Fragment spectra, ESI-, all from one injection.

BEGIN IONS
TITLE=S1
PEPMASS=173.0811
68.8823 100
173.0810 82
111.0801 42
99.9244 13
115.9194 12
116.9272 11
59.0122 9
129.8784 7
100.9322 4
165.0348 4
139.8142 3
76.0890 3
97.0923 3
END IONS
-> Likely inorganic or metal-containing ion. A better scan would help confirm this. RT = 17.1 min Energy setting: 21.5.

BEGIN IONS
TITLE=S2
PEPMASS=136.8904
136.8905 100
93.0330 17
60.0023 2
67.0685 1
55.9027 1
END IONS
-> Likely inorganic or metal-containing ion. A better scan would help confirm this. RT = 17.1 min Energy setting: 21.5.

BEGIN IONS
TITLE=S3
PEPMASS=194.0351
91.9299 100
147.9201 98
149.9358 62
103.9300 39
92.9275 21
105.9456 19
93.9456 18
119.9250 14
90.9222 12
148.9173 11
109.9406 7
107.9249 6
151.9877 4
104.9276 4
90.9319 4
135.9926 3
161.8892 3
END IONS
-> Likely inorganic or metal-containing ion. The spectrum may be mixed. RT = 17.1 min Energy setting: 21.5.

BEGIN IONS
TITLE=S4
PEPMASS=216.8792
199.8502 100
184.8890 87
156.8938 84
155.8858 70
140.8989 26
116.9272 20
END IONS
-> Likely inorganic or metal-containing ion. The spectrum may be mixed. RT = 17.1 min Energy setting: 21.5.

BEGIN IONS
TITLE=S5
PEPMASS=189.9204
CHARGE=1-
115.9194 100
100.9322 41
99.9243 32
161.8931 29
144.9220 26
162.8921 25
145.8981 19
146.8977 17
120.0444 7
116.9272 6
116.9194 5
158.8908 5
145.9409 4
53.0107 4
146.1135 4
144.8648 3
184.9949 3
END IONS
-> Likely inorganic or metal-containing ion. RT = 17.1 min Energy setting: 21.5.

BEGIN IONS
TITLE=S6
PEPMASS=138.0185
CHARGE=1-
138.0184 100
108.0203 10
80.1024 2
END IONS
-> Likely inorganic or metal-containing ion. A better scan would help confirm this. RT = 17.1 min Energy setting: 21.5.

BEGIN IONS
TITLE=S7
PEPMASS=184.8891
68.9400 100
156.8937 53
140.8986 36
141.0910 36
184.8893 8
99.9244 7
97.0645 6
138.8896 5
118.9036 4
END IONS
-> Precursor loses CO to 156.8937, CO2 to 140.8986. No formula scored well. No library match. RT = 17.1 min Energy setting: 21.5.

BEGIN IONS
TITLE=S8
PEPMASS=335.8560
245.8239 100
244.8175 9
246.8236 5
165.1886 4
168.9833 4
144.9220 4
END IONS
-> Likely inorganic or metal-containing ion. RT = 17.1 min Energy setting: 21.5.

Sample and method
Organism: Solanum lycopersicum
MS platform: Thermo Q Exactive Plus Orbitrap
Preparation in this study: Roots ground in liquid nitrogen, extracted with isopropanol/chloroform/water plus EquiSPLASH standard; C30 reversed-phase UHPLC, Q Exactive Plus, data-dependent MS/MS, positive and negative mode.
Strain: Moneymaker
Treatment: hypoxia (48 h waterlogging)
Extract: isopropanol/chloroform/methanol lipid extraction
Method: C30 reversed phase, negative mode
Material: roots
Dataset: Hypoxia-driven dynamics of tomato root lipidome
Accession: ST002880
